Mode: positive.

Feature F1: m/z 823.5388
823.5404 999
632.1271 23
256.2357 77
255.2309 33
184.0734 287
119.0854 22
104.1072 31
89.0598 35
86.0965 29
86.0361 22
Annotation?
Low-mass fragments fit 119.0854 C9H11+, 104.1072 C5H14NO+, 89.0598 C4H9O2+, 86.0965 C5H12N+. Retention 6.1 min.

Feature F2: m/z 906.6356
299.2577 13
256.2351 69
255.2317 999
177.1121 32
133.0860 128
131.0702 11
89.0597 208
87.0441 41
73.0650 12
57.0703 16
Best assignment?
[M+NH4]+ of C44H88O17; probably CCCCCCCCCCCCCC(=O)OCCOCCOCCOCCOCCOCCOCCOCCOCCOCCOCCOCCOCCOCCOCCO or a near isomer. Likely class: Fatty Acyls. Retention 6.1 min.
Peak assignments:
87.0441 C4H7O2+
89.0597 C4H9O2+
133.0860 C6H13O3+
255.2317 C16H31O2+
Structure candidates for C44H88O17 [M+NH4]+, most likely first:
CCCCCCCCCCCCCC(=O)OCCOCCOCCOCCOCCOCCOCCOCCOCCOCCOCCOCCOCCOCCOCCO 77%
none of these 23%

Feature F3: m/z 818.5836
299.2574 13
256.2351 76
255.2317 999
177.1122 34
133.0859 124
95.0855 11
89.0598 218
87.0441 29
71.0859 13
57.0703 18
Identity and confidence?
[M+NH4]+ of C40H80O15; probably CCCCCCCCCCCCCC(=O)OCCOCCOCCOCCOCCOCCOCCOCCOCCOCCOCCOCCOCCO or a near isomer. Likely class: Fatty Acyls. Retention 6.1 min.
Peak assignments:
89.0598 C4H9O2+
133.0859 C6H13O3+
255.2317 C16H31O2+
Structure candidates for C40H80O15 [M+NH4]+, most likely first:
CCCCCCCCCCCCCC(=O)OCCOCCOCCOCCOCCOCCOCCOCCOCCOCCOCCOCCOCCO 78%
none of these 22%

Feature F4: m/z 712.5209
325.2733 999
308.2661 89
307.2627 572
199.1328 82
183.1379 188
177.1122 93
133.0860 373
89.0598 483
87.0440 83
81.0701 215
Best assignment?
Likely formula C36H70O12 ([M+NH4]+, ion C36H74NO12+). Retention 6.0 min.
Peak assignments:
81.0701 C6H9+
87.0440 C4H7O2+
89.0598 C4H9O2+
133.0860 C6H13O3+
177.1122 C8H17O4+
183.1379 C11H19O2+
199.1328 C11H19O3+
307.2627 C20H35O2+
325.2733 C20H37O3+

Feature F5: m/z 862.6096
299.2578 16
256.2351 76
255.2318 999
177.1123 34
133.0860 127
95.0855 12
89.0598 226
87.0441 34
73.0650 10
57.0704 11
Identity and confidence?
[M+NH4]+ of C42H84O16; probably CCCCCCCCCCCCCC(=O)OCCOCCOCCOCCOCCOCCOCCOCCOCCOCCOCCOCCOCCOCCO or a near isomer. Likely class: Fatty Acyls. Retention 6.1 min.
Peak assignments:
89.0598 C4H9O2+
133.0860 C6H13O3+
255.2318 C16H31O2+
Structure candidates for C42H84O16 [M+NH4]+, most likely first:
CCCCCCCCCCCCCC(=O)OCCOCCOCCOCCOCCOCCOCCOCCOCCOCCOCCOCCOCCOCCO 77%
none of these 23%

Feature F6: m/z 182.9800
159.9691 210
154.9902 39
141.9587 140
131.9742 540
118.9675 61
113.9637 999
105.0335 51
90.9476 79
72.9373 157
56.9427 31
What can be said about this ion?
Likely inorganic or metal-containing ion. Retention 6.0 min.

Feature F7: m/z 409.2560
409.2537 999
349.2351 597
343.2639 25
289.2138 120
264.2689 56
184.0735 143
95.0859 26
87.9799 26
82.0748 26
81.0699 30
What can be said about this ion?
Neutral losses: C2H4O2 to 349.2351. Formula candidates: C21H36F3O4+ (70% of fragment height); C21H38NaO6+ (64% of fragment height). Retention 6.0 min.

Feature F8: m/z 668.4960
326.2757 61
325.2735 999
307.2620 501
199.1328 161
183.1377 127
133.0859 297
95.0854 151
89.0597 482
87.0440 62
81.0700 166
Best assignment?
Likely formula C34H66O11 ([M+NH4]+, ion C34H70NO11+). Retention 6.0 min.
Peak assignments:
81.0700 C6H9+
87.0440 C4H7O2+
89.0597 C4H9O2+
95.0854 C7H11+
133.0859 C6H13O3+
183.1377 C11H19O2+
199.1328 C11H19O3+
325.2735 C20H37O3+
Structure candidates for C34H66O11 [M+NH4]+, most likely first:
CCCCCCC(O)CC=CCCCCCCCC(=O)OCCOCCOCCOCCOCCOCCOCCOCCO (in silico) 13%
none of these 87%

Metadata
Source: Homo sapiens
Instrument: Q Exactive
Preparation in this study: DDA LC-MS/MS on Q Exactive; plasma (NIST SRM 1950) alone or spiked with PEG or swab extract.
This injection: material: plasma (NIST SRM 1950); method: DDA, Q Exactive; treatment: spiked with swab extract
Title: KendrickMassFilter EvaluationDataset PUBLIC
